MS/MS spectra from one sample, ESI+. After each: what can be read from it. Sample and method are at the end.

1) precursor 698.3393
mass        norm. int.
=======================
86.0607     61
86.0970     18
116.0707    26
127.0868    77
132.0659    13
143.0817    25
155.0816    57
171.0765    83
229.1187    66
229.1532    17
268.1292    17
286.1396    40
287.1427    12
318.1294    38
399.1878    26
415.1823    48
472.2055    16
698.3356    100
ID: Small ions: 171.0765 C7H11N2O3+, 155.0816 C7H11N2O2+, 143.0817 C6H11N2O2+, 132.0659 C5H10NO3+, 127.0868 C6H11N2O+, 116.0707 C5H10NO2+, 86.0970 C5H12N+, 86.0607 C4H8NO+. Possible markers: 86.0970 (leucine or isoleucine immonium). Eluted at 2.0 min.

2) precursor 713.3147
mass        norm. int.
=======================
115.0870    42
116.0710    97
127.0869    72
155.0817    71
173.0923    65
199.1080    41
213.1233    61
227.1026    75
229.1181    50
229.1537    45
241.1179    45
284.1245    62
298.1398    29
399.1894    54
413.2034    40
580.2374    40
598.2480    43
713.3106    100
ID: Small ions: 173.0923 C7H13N2O3+, 155.0817 C7H11N2O2+, 127.0869 C6H11N2O+, 116.0710 C5H10NO2+, 115.0870 C5H11N2O+. Eluted at 1.7 min.

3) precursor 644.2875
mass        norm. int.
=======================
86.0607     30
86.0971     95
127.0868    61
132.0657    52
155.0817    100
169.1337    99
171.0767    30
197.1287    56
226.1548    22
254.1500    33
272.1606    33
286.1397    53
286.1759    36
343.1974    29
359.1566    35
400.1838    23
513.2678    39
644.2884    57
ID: Small ions: 171.0767 C7H11N2O3+, 169.1337 C9H17N2O+, 155.0817 C7H11N2O2+, 132.0657 C5H10NO3+, 127.0868 C6H11N2O+, 86.0971 C5H12N+, 86.0607 C4H8NO+. Possible markers: 86.0971 (leucine or isoleucine immonium). Formula candidates: C25H46N3O16+ (score 0.14, explains 100%). Eluted at 1.9 min.

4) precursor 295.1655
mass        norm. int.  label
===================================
86.0970     100         C5H12N+
120.0810    14          C8H10N+ (C7H13NO4 lost)
136.0758    11          C8H10NO+ (C7H13NO3 lost)
148.0969    4           C6H14NO3+ (C9H9NO lost)
165.0547    4
166.0862    1
182.0812    9           C9H12NO3+ (C6H11NO lost)
295.1648    7           C15H23N2O4+ (precursor)
ID: Tentatively H-Leu-Tyr-OH, CC(C)CC(N)C(=O)NC(Cc1ccc(O)cc1)C(=O)O or a related isomer (C15H22N2O4, [M+H]+). Class: Carboxylic acids and derivatives. Eluted at 2.0 min.
Chance of each structure for C15H22N2O4 [M+H]+: 65% H-Leu-Tyr-OH, CC(C)CC(N)C(=O)NC(Cc1ccc(O)cc1)C(=O)O; 11% Ile-Tyr, CCC(C)C(N)C(=O)NC(Cc1ccc(O)cc1)C(=O)O; 24% not listed

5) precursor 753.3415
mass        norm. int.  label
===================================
86.0607     24          C4H8NO+
116.0710    24          C5H10NO2+
127.0869    13          C6H11N2O+
141.0662    7           C6H9N2O2+
142.0499    6           C6H8NO3+
143.0817    12          C6H11N2O2+
155.0816    12          C7H11N2O2+
171.0765    62          C7H11N2O3+
173.0923    23          C7H13N2O3+
211.1077    8           C10H15N2O3+
229.1183    9           C10H17N2O4+
268.1294    15          C12H18N3O4+
286.1398    54          C12H20N3O5+
383.1928    100
438.1985    9
440.2146    8
553.2621    85
753.3453    8           C32H49N8O13+ (precursor)
ID: Ion formula probably C32H49N8O13+. Eluted at 2.0 min.

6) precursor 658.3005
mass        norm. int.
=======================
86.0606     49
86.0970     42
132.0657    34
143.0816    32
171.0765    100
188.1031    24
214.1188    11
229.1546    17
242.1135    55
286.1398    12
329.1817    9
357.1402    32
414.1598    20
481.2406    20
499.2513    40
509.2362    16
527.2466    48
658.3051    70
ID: Small ions: 171.0765 C7H11N2O3+, 143.0816 C6H11N2O2+, 132.0657 C5H10NO3+, 86.0970 C5H12N+, 86.0606 C4H8NO+. Possible markers: 86.0970 (leucine or isoleucine immonium). Eluted at 1.8 min.

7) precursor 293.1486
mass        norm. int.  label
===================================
84.0814     6           C5H10N+
86.0607     4           C4H8NO+
120.0811    7           C8H10N+ (C7H11NO4 lost)
128.0707    3           C6H10NO2+ (C9H11NO2 lost)
130.0655    4           C9H8N+ (C6H13NO4 lost)
130.0864    5           C6H12NO2+ (C9H9NO2 lost)
136.0759    21          C8H10NO+ (C7H11NO3 lost)
137.0599    6           C8H9O2+ (C7H12N2O2 lost)
146.0813    12          C6H12NO3+ (C9H9NO lost)
179.0704    27          C10H11O3+ (C5H10N2O lost)
183.1132    4           C9H15N2O2+ (C6H6O2 lost)
196.0970    71          C10H14NO3+ (C5H7NO lost)
201.1024    4           C12H13N2O+ (C3H8O3 lost)
229.1182    3           C10H17N2O4+ (C5H4 lost)
229.1547    4
233.1290    7           C13H17N2O2+ (C2H4O2 lost)
247.1074    7           C13H15N2O3+ (C2H6O lost)
293.1498    100         C15H21N2O4+ (precursor)
ID: Ion C15H21N2O4+, likely [M+H]+ of C15H20N2O4; structure open. Class: Carboxylic acids and derivatives. Eluted at 1.8 min.

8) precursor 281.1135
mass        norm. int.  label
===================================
88.0399     2
103.0546    2
120.0810    100         C8H10N+ (C5H7NO5 lost)
130.0652    3
131.0493    3
149.0597    2
166.0863    43          C9H12NO2+ (C4H5NO3 lost)
172.0757    1
176.0706    2
189.1023    6           C11H13N2O+ (C2H4O4 lost)
192.1016    1
217.0972    1
218.0811    4           C12H12NO3+ (CH5NO2 lost)
235.1077    46          C12H15N2O3+ (CH2O2 lost)
263.1021    1
281.1129    17          C13H17N2O5+ (precursor)
ID: Tentatively beta-aspartyl-phenylalanine, NC(CC(=O)NC(Cc1ccccc1)C(=O)O)C(=O)O (C13H16N2O5, [M+H]+). Eluted at 2.0 min.
Chance of each structure for C13H16N2O5 [M+H]+: 60% beta-aspartyl-phenylalanine, NC(CC(=O)NC(Cc1ccccc1)C(=O)O)C(=O)O; 5% Asp-Phe, NC(CC(=O)O)C(=O)NC(Cc1ccccc1)C(=O)O; 35% not listed

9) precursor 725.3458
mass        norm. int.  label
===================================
86.0606     15          C4H8NO+
116.0709    23          C5H10NO2+
127.0868    35          C6H11N2O+
129.1024    26          C6H13N2O+
155.0816    34          C7H11N2O2+
171.0766    24          C7H11N2O3+
173.0922    21          C7H13N2O3+
203.1026    15          C8H15N2O4+
211.1078    8           C10H15N2O3+
266.1139    9           C12H16N3O4+
268.1291    12          C12H18N3O4+
286.1397    58          C12H20N3O5+
300.1553    20          C13H22N3O5+
325.1500    8
383.1926    100
440.2143    26
610.2838    9           C26H40N7O10+ (C5H9NO2 lost)
725.3473    29          C31H49N8O12+ (precursor)
ID: Ion formula probably C31H49N8O12+. This ion alone may not settle the call. Eluted at 1.9 min.

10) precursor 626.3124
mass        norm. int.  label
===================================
86.0606     18          C4H8NO+
86.0970     3
127.0868    8           C6H11N2O+
143.0815    8           C6H11N2O2+
143.1180    5           C7H15N2O+
155.0815    10          C7H11N2O2+
171.0764    39          C7H11N2O3+
183.0766    2
189.0871    52          C7H13N2O4+
211.1078    3
229.1548    9           C11H21N2O3+
268.1291    10          C12H18N3O4+
286.1397    100         C12H20N3O5+
343.1611    4
381.1767    3
410.2404    3
456.2090    68          C19H30N5O8+ (C8H14N2O2 lost)
626.3160    2           C27H44N7O10+ (precursor)
ID: Ion C27H44N7O10+, likely [M+H]+ of C27H43N7O10; structure open. Eluted at 1.7 min.

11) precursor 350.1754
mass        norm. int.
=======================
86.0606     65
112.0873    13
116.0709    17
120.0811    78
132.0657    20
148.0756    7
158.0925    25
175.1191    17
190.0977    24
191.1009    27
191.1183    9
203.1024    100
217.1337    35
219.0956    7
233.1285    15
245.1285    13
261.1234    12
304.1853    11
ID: Small ions: 158.0925 C6H12N3O2+, 132.0657 C5H10NO3+, 120.0811 C8H10N+, 116.0709 C5H10NO2+, 112.0873 C5H10N3+, 86.0606 C4H8NO+. Possible markers: 120.0811 (phenylalanine immonium). Eluted at 2.0 min.

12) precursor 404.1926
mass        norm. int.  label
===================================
84.0450     7           C4H6NO+
86.0970     4           C5H12N+
136.0758    8           C8H10NO+
137.0710    4           C7H9N2O+
153.1023    4           C8H13N2O+
178.0975    4           C9H12N3O+
181.0972    5           C9H13N2O2+
193.1337    29          C11H17N2O+
202.0862    3           C12H12NO2+
221.1285    58          C12H17N2O2+ (C7H9N3O3 lost)
241.1297    3           C10H17N4O3+ (C9H9NO2 lost)
249.1234    14          C13H17N2O3+ (C6H9N3O2 lost)
275.1027    3           C14H15N2O4+ (C5H11N3O lost)
299.1388    3           C17H19N2O3+ (C2H7N3O2 lost)
344.1604    6           C18H22N3O4+ (CH4N2O lost)
345.1446    23          C18H21N2O5+ (CH5N3 lost)
358.1863    4
404.1928    100         C19H26N5O5+ (precursor)
ID: Ion C19H26N5O5+, likely [M+H]+ of C19H25N5O5; structure open. Eluted at 2.0 min.

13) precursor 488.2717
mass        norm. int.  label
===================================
86.0606     18          C4H8NO+
86.0970     28          C5H12N+
132.0657    33          C5H10NO3+
141.1022    6           C7H13N2O+
143.1180    75          C7H15N2O+
159.1128    22          C7H15N2O2+
171.0766    10          C7H11N2O3+
171.1128    43          C8H15N2O2+
229.1547    15          C11H21N2O3+
230.1584    7
240.1343    100         C11H18N3O3+
258.1449    22          C11H20N3O4+
294.1810    12          C15H24N3O3+ (C6H14N2O5 lost)
311.2077    24
318.1298    17          C12H20N3O7+ (C9H18N2O lost)
329.2186    9           C15H29N4O4+ (C6H9NO4 lost)
339.2027    52
357.2137    10          C16H29N4O5+ (C5H9NO3 lost)
ID: Ion C21H38N5O8+, likely [M+H]+ of C21H37N5O8; structure open. Eluted at 1.7 min.

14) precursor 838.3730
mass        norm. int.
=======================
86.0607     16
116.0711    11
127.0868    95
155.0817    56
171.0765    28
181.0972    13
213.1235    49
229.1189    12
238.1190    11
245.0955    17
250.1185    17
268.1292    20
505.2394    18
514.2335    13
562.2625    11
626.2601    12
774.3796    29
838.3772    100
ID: Small ions: 171.0765 C7H11N2O3+, 155.0817 C7H11N2O2+, 127.0868 C6H11N2O+, 116.0711 C5H10NO2+, 86.0607 C4H8NO+. Eluted at 1.8 min.

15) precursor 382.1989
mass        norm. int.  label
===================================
84.0450     2
84.0814     2
101.0714    13          C4H9N2O+
110.0968    1
128.1072    7           C7H14NO+
129.1025    5           C6H13N2O+
136.0758    6           C8H10NO+
155.1180    1
165.0547    4
173.1286    100         C8H17N2O2+
182.0813    7           C9H12NO3+
201.1234    24          C9H17N2O3+ (C9H11NO3 lost)
281.1499    2
382.2038    1
ID: Tentatively Thr-Val-Tyr, CC(C)C(NC(=O)C(N)C(C)O)C(=O)NC(Cc1ccc(O)cc1)C(=O)O or a related isomer (C18H27N3O6, [M+H]+). Eluted at 1.9 min.
Chance of each structure for C18H27N3O6 [M+H]+: 15% Thr-Val-Tyr, CC(C)C(NC(=O)C(N)C(C)O)C(=O)NC(Cc1ccc(O)cc1)C(=O)O; 5% Val-Thr-Tyr, CC(C)C(N)C(=O)NC(C(=O)NC(Cc1ccc(O)cc1)C(=O)O)C(C)O; 5% Ser-Ile-Tyr, CCC(C)C(NC(=O)C(N)CO)C(=O)NC(Cc1ccc(O)cc1)C(=O)O; 75% not listed

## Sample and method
Organism: Alteromonas
Mass spectrometer: Q Exactive
Preparation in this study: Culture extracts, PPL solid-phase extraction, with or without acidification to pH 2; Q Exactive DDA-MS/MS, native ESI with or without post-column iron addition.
Run details: genotype: wild type; medium: iron-supplemented medium; method: native ESI with post-column iron addition; extract: PPL SPE, acidified to pH 2
Data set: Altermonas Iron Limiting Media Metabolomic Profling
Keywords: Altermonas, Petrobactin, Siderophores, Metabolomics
